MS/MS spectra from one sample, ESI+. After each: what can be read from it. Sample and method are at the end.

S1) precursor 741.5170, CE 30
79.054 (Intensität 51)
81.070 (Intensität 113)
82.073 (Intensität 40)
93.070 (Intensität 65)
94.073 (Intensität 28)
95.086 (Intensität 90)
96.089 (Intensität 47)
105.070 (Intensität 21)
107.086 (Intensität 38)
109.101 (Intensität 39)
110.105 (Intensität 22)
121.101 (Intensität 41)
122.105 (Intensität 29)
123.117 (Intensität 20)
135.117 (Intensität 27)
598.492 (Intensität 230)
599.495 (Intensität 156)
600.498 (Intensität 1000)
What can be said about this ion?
Neutral losses: C2H8NO4P to 600.498. Small ions: 95.086 C7H11+, 93.070 C7H9+, 81.070 C6H9+, 79.054 C6H7+. Retention 264 s.

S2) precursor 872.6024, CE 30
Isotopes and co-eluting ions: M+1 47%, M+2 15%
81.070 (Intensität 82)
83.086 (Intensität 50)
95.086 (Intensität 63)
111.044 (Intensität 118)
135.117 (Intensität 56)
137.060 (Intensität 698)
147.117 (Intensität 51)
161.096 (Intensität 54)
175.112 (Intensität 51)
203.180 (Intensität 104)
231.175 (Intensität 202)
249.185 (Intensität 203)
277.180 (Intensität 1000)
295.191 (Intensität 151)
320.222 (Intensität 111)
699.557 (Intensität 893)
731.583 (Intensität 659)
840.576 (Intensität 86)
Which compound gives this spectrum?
Tentative composition C47H87NO11P+. Confidence 0.52. Retention 270 s.
Candidates for C47H86NO11P [M+H]+, with the chance of each: CCCCCCCCC=CCCCCCCCCCCCCCC(=O)OCC(COP(=O)(O)OCCN)OC(=O)CC=CCC1C(O)CC(O)C1C=CC(O)CCCCC 0.19 | CCCCCCCCC=CCCCCCCCCCCCCCC(=O)OC(COC(=O)CC=CCC1C(O)CC(O)C1C=CC(O)CCCCC)COP(=O)(O)OCCN 0.06 | CCCCCC=CCC(O)C(O)CCCCCCCC(=O)OC(COC(=O)CCCCCCCCCCCCc1oc(CCCCC)c(C)c1C)COP(=O)(O)OCCN 0.05 | not listed 0.70
Fragment ions: m/z 840.576 C46H83NO10P+ | m/z 731.583 C45H79O7+ | m/z 699.557 C44H75O6+ | m/z 320.222 C19H30NO3+ | m/z 295.191 C17H27O4+ | m/z 277.180 C17H25O3+ | m/z 249.185 C16H25O2+ | m/z 231.175 C16H23O+ | m/z 203.180 C15H23+ | m/z 175.112 C12H15O+ | m/z 161.096 C11H13O+ | m/z 147.117 C11H15+ | m/z 137.060 C8H9O2+ | m/z 135.117 C10H15+ | m/z 111.044 C6H7O2+ | m/z 95.086 C7H11+ | m/z 83.086 C6H11+ | m/z 81.070 C6H9+

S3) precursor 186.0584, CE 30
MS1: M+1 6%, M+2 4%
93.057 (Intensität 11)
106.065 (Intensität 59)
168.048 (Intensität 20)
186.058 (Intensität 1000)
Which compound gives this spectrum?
Tentative composition C8H12NO2S+. The call may need more than this one scan. Confidence 0.82. Retention 266 s.
Fragment ions: m/z 186.058 C8H12NO2S+ precursor | m/z 168.048 C8H10NOS+ | m/z 106.065 C7H8N+ | m/z 93.057 C6H7N+•

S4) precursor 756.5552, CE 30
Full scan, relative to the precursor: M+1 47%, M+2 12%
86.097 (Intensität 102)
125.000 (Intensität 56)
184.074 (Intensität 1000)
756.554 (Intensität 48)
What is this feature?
C42H79NO8P+; most likely C42H78NO8P as [M+H]+. No structure assigned. Likely class: Glycerophospholipids. Confidence 0.93. Retention 274 s.
Fragment ions: m/z 756.554 C42H79NO8P+ precursor | m/z 184.074 C5H15NO4P+ | m/z 125.000 C2H6O4P+ | m/z 86.097 C5H12N+

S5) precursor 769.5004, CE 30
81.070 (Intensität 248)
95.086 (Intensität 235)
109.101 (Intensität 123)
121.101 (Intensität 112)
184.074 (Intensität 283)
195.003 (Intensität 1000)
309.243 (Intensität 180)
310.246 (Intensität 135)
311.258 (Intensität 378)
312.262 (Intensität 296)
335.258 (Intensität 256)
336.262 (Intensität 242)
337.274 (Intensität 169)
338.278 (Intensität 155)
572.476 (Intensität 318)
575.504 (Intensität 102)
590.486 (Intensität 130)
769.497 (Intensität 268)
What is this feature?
Tentative composition C40H75NaO10P+. The spectrum may be mixed. Retention 272 s.
Fragment ions: m/z 769.497 C40H75NaO10P+ precursor | m/z 575.504 C37H67O4+ | m/z 337.274 C21H37O3+ | m/z 335.258 C21H35O3+ | m/z 311.258 C19H35O3+ | m/z 309.243 C19H33O3+ | m/z 195.003 C3H9NaO6P+ | m/z 184.074 C9H12O4+• | m/z 121.101 C9H13+ | m/z 109.101 C8H13+ | m/z 95.086 C7H11+ | m/z 81.070 C6H9+

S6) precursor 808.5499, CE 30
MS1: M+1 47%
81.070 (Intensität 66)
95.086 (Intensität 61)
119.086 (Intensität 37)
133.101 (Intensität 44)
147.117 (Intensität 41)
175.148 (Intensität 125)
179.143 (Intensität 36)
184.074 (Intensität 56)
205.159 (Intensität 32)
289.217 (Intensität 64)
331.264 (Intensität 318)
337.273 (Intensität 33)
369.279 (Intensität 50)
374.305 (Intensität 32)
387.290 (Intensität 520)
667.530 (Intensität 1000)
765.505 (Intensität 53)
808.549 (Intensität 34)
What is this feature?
Tentative composition C45H79NO9P+. Likely class: Glycerophospholipids. Confidence 0.88. Retention 267 s.
Fragment ions: m/z 808.549 C45H79NO9P+ precursor | m/z 765.505 C43H74O9P+ | m/z 667.530 C43H71O5+ | m/z 387.290 C25H39O3+ | m/z 369.279 C25H37O2+ | m/z 331.264 C22H35O2+ | m/z 289.217 C19H29O2+ | m/z 184.074 C5H15NO4P+ | m/z 175.148 C13H19+ | m/z 147.117 C11H15+ | m/z 133.101 C10H13+ | m/z 95.086 C7H11+ | m/z 81.070 C6H9+

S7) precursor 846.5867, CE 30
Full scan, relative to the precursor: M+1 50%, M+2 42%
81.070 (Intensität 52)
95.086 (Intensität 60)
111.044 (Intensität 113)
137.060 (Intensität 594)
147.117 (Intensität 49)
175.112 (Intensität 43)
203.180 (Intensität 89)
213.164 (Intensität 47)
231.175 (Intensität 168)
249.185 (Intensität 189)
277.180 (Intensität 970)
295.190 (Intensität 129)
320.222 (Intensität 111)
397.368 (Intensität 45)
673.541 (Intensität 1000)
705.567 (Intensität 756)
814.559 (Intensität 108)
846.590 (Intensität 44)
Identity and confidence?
Neutral losses: CH4O to 814.559, C2H8NO4P to 705.567. Small ions: 137.060 C8H9O2+, 111.044 C6H7O2+, 95.086 C7H11+, 81.070 C6H9+. Retention 269 s.

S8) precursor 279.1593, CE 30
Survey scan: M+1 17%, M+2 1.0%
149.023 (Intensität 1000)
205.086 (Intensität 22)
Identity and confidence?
Tentatively Dibutyl phthalate, CCCCOC(=O)c1ccccc1C(=O)OCCCC or a related isomer (C16H22O4, [M+H]+). Likely class: Benzene and substituted derivatives. Confidence 0.63. Retention 273 s.
Candidates for C16H22O4 [M+H]+, with the chance of each: Dibutyl phthalate, CCCCOC(=O)c1ccccc1C(=O)OCCCC 0.48 | Diisobutyl phthalate, CC(C)COC(=O)c1ccccc1C(=O)OCC(C)C 0.07 | Octyl hydrogen phthalate, CCCCCCCCOC(=O)c1ccccc1C(=O)O 0.06 | Butyl isobutyl phthalate, CCCCOC(=O)c1ccccc1C(=O)OCC(C)C 0.03 | not listed 0.36
Fragment ions: m/z 149.023 C8H5O3+

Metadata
Organism or sample type: Arabidopsis thaliana
Acquired on: Thermo Q Exactive HF hybrid Orbitrap
Material: plant tissue
Method: lipidomics, CSH C18, positive mode
Dataset: Arabidopsis Nit1 knockout metabolomics
